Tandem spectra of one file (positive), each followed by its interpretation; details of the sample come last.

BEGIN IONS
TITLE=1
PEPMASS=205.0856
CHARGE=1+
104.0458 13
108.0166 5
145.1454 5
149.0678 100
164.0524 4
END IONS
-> Composition C12H13O3+; not identified further. This scan alone may not settle the call. Much of the strong signal is not assigned to this ion. Retention 752 s.

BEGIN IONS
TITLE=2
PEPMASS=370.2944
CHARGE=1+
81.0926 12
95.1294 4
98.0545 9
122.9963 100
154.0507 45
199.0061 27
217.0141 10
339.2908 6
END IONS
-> Best ion formula, uncertain: C21H40NO4+. Retention 754 s.

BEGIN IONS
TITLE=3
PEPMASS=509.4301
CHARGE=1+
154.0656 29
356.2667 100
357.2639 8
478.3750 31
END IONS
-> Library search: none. Formula candidates: C30H57N2O4+ 0.87. Retention 756 s.

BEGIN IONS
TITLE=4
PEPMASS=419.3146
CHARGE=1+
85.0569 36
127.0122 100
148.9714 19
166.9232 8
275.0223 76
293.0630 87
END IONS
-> Composition C26H43O4+; not identified further. This scan alone may not settle the call. Much of the strong signal is not assigned to this ion. Retention 759 s.

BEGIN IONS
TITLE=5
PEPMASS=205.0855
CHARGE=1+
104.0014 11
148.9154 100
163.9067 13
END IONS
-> Best ion formula, uncertain: C12H13O3+. This scan alone may not settle the call. Much of the strong signal is not assigned to this ion. Retention 762 s.

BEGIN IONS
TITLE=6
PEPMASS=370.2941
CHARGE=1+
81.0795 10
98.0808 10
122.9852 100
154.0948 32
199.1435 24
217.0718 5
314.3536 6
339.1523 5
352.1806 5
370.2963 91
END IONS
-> Best ion formula, uncertain: C21H40NO4+. This scan alone may not settle the call. Much of the strong signal is not assigned to this ion. Retention 764 s.

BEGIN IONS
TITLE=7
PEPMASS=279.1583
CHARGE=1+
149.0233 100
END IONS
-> C16H23O4+; most likely C16H22O4 as [M+H]+. No structure assigned. (p = 0.81). Retention 764 s.
Structure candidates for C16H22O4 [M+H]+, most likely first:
  Octyl hydrogen phthalate, CCCCCCCCOC(=O)c1ccccc1C(=O)O 25%
  Diisobutyl phthalate, CC(C)COC(=O)c1ccccc1C(=O)OCC(C)C 6%
  Dibutyl phthalate, CCCCOC(=O)c1ccccc1C(=O)OCCCC 6%
  something else 63%
Annotated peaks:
  149.0233 C8H5O3+

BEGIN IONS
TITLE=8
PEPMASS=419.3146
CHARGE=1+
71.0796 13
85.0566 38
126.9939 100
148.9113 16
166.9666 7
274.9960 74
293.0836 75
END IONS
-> Composition C26H43O4+; not identified further. This scan alone may not settle the call. Much of the strong signal is not assigned to this ion. Retention 769 s.

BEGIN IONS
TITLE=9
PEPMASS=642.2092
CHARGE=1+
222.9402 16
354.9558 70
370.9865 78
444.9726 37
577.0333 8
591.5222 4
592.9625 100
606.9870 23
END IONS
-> Reads as siloxane background ion. This scan alone may not settle the call. (p = 0.93). Retention 769 s.

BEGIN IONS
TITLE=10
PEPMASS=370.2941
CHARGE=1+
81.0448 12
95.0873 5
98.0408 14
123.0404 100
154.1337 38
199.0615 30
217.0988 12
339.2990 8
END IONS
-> Best ion formula, uncertain: C21H40NO4+. This scan alone may not settle the call. Retention 776 s.

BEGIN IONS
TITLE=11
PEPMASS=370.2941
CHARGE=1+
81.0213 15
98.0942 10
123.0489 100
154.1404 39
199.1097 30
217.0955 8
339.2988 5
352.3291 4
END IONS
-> Best ion formula, uncertain: C21H40NO4+. This scan alone may not settle the call. Much of the strong signal is not assigned to this ion. Retention 784 s.

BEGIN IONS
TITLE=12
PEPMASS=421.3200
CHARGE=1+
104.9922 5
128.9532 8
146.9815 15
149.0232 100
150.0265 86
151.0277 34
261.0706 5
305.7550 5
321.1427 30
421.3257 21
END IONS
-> Best ion formula, uncertain: C26H43O4+. What was isolated is the M+2 isotope of that ion. Retention 791 s.

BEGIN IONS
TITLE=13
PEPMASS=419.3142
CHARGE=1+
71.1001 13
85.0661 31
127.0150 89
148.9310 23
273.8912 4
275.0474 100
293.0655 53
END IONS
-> Composition C26H43O4+; not identified further. This scan alone may not settle the call. Much of the strong signal is not assigned to this ion. Retention 794 s.

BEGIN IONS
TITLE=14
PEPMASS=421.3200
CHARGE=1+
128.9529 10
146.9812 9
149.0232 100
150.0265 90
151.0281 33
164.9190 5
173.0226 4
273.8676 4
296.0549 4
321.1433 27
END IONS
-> Best ion formula, uncertain: C26H43O4+. What was isolated is the M+2 isotope of that ion. Retention 799 s.

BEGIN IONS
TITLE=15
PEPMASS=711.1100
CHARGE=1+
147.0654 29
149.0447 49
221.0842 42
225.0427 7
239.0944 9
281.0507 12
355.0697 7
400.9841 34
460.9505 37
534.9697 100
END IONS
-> Reads as siloxane background ion. (p = 0.95). Retention 804 s.

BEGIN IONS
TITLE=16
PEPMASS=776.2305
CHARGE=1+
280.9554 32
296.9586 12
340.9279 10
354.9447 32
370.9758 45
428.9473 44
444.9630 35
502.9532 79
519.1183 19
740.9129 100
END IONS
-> Reads as siloxane background ion. This scan alone may not settle the call. (p = 0.93). Retention 808 s.

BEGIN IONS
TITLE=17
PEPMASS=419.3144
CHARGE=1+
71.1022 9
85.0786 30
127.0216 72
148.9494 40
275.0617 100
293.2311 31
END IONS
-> Composition C26H43O4+; not identified further. This scan alone may not settle the call. Much of the strong signal is not assigned to this ion. Retention 818 s.

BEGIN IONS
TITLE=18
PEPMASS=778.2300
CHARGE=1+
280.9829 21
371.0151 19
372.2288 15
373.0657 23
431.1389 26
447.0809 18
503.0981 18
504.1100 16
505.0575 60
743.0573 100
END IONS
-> Reads as siloxane background ion. This scan alone may not settle the call. (p = 0.93). Retention 820 s.

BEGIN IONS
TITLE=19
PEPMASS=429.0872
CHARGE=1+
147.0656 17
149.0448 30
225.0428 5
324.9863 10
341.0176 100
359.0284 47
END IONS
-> Reads as siloxane background ion. (p = 0.95). Retention 820 s.

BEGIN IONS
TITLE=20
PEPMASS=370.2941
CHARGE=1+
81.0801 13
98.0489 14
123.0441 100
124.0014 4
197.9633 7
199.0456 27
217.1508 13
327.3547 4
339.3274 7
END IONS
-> Best ion formula, uncertain: C21H40NO4+. (p = 0.78). Retention 822 s.
Annotated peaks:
  123.0441 C7H7O2+

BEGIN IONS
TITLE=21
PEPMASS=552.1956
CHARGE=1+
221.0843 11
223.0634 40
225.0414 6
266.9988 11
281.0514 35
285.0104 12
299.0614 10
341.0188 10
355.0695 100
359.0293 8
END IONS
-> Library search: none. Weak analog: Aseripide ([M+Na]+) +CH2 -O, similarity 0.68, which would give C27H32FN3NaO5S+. No confident formula. Retention 823 s.

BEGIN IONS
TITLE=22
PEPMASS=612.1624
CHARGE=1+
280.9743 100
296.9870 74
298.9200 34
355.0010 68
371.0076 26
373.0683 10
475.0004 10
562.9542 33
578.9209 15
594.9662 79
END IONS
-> Reads as siloxane background ion. This scan alone may not settle the call. (p = 0.93). Retention 825 s.

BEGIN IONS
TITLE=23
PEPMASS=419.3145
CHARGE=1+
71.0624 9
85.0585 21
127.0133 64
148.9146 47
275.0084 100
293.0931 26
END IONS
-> Composition C26H43O4+; not identified further. This scan alone may not settle the call. Much of the strong signal is not assigned to this ion. Retention 826 s.

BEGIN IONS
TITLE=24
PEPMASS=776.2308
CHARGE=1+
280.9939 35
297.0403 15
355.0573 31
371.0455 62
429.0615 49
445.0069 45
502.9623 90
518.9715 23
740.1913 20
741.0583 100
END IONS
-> Reads as siloxane background ion. This scan alone may not settle the call. (p = 0.93). Retention 827 s.

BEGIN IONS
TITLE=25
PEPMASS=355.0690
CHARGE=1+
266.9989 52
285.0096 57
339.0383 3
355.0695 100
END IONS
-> Reads as siloxane background ion. (p = 0.95). Retention 830 s.

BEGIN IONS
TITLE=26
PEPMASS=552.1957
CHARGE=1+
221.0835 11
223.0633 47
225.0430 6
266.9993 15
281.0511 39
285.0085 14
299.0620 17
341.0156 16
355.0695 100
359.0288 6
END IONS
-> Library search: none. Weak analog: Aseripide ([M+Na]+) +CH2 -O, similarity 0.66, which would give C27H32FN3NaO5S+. No confident formula. Retention 831 s.

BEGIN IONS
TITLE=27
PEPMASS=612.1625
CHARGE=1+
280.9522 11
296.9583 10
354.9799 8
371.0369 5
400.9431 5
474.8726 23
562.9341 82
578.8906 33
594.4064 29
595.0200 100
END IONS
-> Reads as siloxane background ion. This scan alone may not settle the call. (p = 0.93). Retention 833 s.

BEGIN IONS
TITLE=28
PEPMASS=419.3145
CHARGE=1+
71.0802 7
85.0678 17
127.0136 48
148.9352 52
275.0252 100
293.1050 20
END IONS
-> Composition C26H43O4+; not identified further. This scan alone may not settle the call. Much of the strong signal is not assigned to this ion. Retention 835 s.

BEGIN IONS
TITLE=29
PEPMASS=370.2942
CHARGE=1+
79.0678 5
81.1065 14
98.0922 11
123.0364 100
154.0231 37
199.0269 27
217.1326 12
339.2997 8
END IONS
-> Best ion formula, uncertain: C21H40NO4+. This scan alone may not settle the call. Much of the strong signal is not assigned to this ion. Retention 839 s.

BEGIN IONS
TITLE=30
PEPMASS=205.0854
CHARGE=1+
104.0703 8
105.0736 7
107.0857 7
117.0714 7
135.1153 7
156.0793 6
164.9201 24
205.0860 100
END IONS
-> Best ion formula, uncertain: C12H13O3+. This scan alone may not settle the call. Retention 842 s.

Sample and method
Acquired on: LTQ Velos ETD
Method: LC-MS/MS lipidomics positive mode
Run type: blank
Dataset: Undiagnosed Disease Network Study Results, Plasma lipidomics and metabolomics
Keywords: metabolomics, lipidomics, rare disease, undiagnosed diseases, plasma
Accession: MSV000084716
